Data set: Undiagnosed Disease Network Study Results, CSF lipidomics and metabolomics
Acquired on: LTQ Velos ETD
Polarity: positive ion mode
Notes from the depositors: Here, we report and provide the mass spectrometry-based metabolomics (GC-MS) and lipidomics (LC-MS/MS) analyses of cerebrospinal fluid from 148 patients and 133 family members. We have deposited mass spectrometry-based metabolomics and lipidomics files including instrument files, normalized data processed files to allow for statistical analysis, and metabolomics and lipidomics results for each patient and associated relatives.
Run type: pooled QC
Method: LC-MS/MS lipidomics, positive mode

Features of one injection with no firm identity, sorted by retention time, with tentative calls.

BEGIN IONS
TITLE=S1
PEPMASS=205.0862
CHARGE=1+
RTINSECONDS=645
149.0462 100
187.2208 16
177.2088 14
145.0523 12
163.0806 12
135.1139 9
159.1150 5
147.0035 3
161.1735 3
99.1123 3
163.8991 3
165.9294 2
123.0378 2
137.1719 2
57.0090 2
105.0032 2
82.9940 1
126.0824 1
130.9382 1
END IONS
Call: Tentative composition C12H13O3+. This scan alone may not settle the call. Some main peaks are unassigned, so the spectrum may be mixed.

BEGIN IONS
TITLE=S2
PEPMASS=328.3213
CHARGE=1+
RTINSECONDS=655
328.3218 100 C20H42NO2+ precursor
311.2952 86 C20H39O2+ (loss of NH3)
310.3111 27 C20H40NO+ (loss of H2O)
95.0854 10 C7H11+
109.1012 8 C8H13+
215.0704 6
97.1012 5 C7H13+
123.1170 4 C9H15+
267.2685 4 C18H35O+ (loss of C2H7NO)
255.2326 4 C16H31O2+ (loss of C4H11N)
111.1168 4 C8H15+
100.1119 3
137.1333 2
137.0233 2
249.2561 2
216.0757 1
307.0025 1
END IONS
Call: Likely NAE 18:0, CCCCCCCCCCCCCCCCCC(=O)NCCO or a close isomer (C20H41NO2, [M+H]+).
Ranked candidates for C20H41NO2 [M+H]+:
70% NAE 18:0, CCCCCCCCCCCCCCCCCC(=O)NCCO
30% none of these

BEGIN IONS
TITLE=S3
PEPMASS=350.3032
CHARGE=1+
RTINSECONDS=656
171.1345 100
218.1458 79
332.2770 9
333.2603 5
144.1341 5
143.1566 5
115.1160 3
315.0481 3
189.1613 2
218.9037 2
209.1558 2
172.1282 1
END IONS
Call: The ion is C20H41NNaO2+. This ion alone may not settle the call.

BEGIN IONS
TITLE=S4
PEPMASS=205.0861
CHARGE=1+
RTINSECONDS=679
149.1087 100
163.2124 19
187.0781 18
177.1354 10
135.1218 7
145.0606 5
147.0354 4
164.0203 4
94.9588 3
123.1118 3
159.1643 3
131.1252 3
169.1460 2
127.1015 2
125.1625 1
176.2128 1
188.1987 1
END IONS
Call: Tentative composition C12H13O3+. This scan alone may not settle the call. Some main peaks are unassigned, so the spectrum may be mixed.

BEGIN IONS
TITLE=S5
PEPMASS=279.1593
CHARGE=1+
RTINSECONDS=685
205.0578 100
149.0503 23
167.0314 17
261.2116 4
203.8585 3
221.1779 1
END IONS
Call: The ion is C16H23O4+. This scan alone may not settle the call. Some main peaks are unassigned, so the spectrum may be mixed.

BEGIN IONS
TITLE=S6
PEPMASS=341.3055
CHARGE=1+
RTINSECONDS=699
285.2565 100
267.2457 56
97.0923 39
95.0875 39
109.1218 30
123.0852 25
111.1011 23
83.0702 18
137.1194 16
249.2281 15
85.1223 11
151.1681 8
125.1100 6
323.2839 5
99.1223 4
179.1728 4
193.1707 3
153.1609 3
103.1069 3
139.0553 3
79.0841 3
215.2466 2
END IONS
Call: Tentative composition C21H41O3+. This scan alone may not settle the call.

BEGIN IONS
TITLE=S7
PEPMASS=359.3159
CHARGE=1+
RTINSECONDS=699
341.3071 100 C21H41O3+ (loss of H2O)
95.0850 86 C7H11+
91.9313 59
215.0607 51
129.1339 51
END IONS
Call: Probably MG 18:0, C21H42O4, as [M+H]+.

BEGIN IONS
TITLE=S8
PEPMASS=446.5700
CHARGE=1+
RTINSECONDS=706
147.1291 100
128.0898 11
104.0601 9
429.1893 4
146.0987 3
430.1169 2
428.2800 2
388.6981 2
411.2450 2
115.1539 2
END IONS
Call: Reads as siloxane background ion. This scan alone may not settle the call.

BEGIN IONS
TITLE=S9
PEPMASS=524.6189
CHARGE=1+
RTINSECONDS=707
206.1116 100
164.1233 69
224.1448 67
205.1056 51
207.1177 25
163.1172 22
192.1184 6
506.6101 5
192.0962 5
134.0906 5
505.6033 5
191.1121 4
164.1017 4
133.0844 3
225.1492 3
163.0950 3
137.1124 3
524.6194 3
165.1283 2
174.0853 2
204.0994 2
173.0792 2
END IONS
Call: Reads as inorganic or metal-containing ion. This scan alone may not settle the call.

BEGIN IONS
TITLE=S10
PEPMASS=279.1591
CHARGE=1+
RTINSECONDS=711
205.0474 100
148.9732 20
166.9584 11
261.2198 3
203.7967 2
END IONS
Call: Tentative composition C16H23O4+. Some main peaks are unassigned, so the spectrum may be mixed.

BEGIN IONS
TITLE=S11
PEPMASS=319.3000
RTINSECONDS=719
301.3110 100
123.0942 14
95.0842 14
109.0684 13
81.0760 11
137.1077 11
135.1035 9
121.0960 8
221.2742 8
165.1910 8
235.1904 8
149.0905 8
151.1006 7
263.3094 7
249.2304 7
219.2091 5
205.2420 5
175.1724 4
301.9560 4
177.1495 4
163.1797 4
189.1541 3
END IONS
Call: The ion is C22H39O+. This scan alone may not settle the call. Some main peaks are unassigned, so the spectrum may be mixed.

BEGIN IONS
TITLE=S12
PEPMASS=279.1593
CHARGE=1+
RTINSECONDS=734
149.0237 100 C8H5O3+ (loss of C8H18O)
223.0524 34
215.1444 3
227.0834 3
205.0412 3
239.0836 2
159.0805 2
219.8459 2
197.1307 2
260.7904 2
128.0249 1
247.1242 1
110.8757 1
END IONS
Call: [M+H]+ of C16H22O4; a weak lead is Dibutyl phthalate, CCCCOC(=O)c1ccccc1C(=O)OCCCC or something close to it. Likely class: Benzene and substituted derivatives.
Ranked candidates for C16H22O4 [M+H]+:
52% Dibutyl phthalate, CCCCOC(=O)c1ccccc1C(=O)OCCCC
9% Diisobutyl phthalate, CC(C)COC(=O)c1ccccc1C(=O)OCC(C)C
4% Octyl hydrogen phthalate, CCCCCCCCOC(=O)c1ccccc1C(=O)O
35% none of these

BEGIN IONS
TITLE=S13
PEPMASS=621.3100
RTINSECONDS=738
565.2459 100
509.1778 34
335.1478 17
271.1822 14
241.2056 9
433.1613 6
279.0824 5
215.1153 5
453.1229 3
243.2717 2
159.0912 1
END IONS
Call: The ion is C33H51O7P2+. This scan alone may not settle the call.

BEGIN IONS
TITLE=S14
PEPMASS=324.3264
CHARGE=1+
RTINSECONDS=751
324.3268 100 C21H42NO+ precursor
289.2899 32 C21H37+ (loss of H2O + NH3)
307.3004 32 C21H39O+ (loss of NH3)
97.1012 13 C7H13+
135.1173 11 C10H15+ (loss of C11H27NO)
111.1170 10 C8H15+
149.1329 10 C11H17+ (loss of C10H25NO)
114.0915 10 C6H12NO+
128.1074 9 C7H14NO+ (loss of C14H28)
95.0855 8 C7H11+
109.1014 8 C8H13+
163.1487 7 C12H19+ (loss of C9H23NO)
121.1014 7 C9H13+
142.1231 7 C8H16NO+ (loss of C13H26)
123.1172 6 C9H15+
100.0757 5 C5H10NO+
177.1644 5 C13H21+ (loss of C8H21NO)
170.1544 5 C10H20NO+ (loss of C11H22)
156.1387 5 C9H18NO+ (loss of C12H24)
198.1858 5 C12H24NO+ (loss of C9H18)
125.0964 5 C8H13O+ (loss of C13H29N)
139.1121 5 C9H15O+ (loss of C12H27N)
END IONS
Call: Ion C21H42NO+, likely [M+H]+ of C21H41NO; structure open.

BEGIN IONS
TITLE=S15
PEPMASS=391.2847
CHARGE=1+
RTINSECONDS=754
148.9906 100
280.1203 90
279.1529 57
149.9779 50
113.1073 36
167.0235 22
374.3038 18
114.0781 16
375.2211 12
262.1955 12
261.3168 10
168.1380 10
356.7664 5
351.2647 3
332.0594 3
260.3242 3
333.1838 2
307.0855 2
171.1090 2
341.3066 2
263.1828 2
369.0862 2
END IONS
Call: Tentative composition C24H39O4+. This scan alone may not settle the call. Some main peaks are unassigned, so the spectrum may be mixed.

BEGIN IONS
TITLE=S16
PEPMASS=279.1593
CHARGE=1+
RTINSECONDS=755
149.0236 100 C8H5O3+ (loss of C8H18O)
279.1571 3 C16H23O4+ precursor
209.2001 1
126.9881 1
184.1816 1
136.0675 1
END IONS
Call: Ion C16H23O4+, likely [M+H]+ of C16H22O4; structure open.
Ranked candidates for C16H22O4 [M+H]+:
27% Dibutyl phthalate, CCCCOC(=O)c1ccccc1C(=O)OCCCC
7% Diisobutyl phthalate, CC(C)COC(=O)c1ccccc1C(=O)OCC(C)C
7% Octyl hydrogen phthalate, CCCCCCCCOC(=O)c1ccccc1C(=O)O
59% none of these

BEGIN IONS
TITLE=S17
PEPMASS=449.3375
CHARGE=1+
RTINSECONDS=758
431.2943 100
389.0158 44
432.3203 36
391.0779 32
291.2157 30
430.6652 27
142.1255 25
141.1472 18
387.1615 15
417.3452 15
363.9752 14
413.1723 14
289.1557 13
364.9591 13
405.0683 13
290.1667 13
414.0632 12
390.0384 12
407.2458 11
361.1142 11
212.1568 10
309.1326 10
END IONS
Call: Tentative composition C26H45N2O4+. This scan alone may not settle the call. Some main peaks are unassigned, so the spectrum may be mixed.

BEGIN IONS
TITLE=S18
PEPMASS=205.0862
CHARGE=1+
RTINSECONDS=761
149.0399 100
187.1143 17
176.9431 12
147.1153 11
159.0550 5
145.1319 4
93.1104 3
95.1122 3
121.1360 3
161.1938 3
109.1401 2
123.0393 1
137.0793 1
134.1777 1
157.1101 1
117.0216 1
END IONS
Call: The ion is C12H13O3+. This scan alone may not settle the call.

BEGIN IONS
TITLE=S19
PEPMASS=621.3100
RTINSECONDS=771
621.3121 100 C33H51O7P2+ precursor
565.2489 18 C29H43O7P2+ (loss of C4H8)
509.1862 11 C25H35O7P2+ (loss of C8H16)
117.0102 7
535.2385 7 C28H41O6P2+ (loss of C5H10O)
591.3014 4 C32H49O6P2+ (loss of CH2O)
377.0927 4 C15H23O7P2+
479.1764 2 C24H33O6P2+ (loss of C9H18O)
363.1730 2 C20H28O4P+
453.1242 2 C21H27O7P2+ (loss of C12H24)
321.0299 1 C11H15O7P2+
433.1551 1 C19H31O7P2+ (loss of C14H20)
335.1786 1
271.2071 1
359.1419 1
147.0209 1
307.1104 1
279.1155 1
END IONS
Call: Ion C33H51O7P2+, likely [M+H]+ of C33H50O7P2; structure open. This scan alone may not settle the call.
Ranked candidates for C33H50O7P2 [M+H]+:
29% CC(C)(C)c1ccc(OP2OCC3(CO2)COP(=O)(Oc2ccc(C(C)(C)C)cc2C(C)(C)C)OC3)c(C(C)(C)C)c1
3% CC(C)(C)c1ccc(OP2(=O)OCC3(CO2)COP(=O)(c2ccc(C(C)(C)C)cc2C(C)(C)C)OC3)c(C(C)(C)C)c1 (in silico)
68% none of these

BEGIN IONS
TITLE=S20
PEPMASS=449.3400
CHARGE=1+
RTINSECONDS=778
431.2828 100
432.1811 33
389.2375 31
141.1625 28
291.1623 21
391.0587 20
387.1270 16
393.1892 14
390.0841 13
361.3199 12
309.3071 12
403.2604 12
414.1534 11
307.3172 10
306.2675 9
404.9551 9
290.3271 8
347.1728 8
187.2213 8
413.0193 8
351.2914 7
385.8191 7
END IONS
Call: Tentative composition C26H45N2O4+. This scan alone may not settle the call. Some main peaks are unassigned, so the spectrum may be mixed.

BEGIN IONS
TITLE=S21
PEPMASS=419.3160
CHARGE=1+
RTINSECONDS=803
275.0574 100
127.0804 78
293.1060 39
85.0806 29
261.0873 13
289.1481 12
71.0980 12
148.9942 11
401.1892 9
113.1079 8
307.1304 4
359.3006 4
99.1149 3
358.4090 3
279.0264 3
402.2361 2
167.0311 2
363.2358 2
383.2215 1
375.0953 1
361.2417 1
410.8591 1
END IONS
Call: The ion is C26H43O4+. This scan alone may not settle the call. Some main peaks are unassigned, so the spectrum may be mixed.

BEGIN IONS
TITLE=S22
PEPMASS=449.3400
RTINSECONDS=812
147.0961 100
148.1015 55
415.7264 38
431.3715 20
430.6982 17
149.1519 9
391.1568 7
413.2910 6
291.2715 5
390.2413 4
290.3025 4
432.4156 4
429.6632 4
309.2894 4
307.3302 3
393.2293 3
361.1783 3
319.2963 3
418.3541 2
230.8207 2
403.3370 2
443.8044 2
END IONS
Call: Tentative composition C26H45N2O4+. This scan alone may not settle the call. Some main peaks are unassigned, so the spectrum may be mixed.
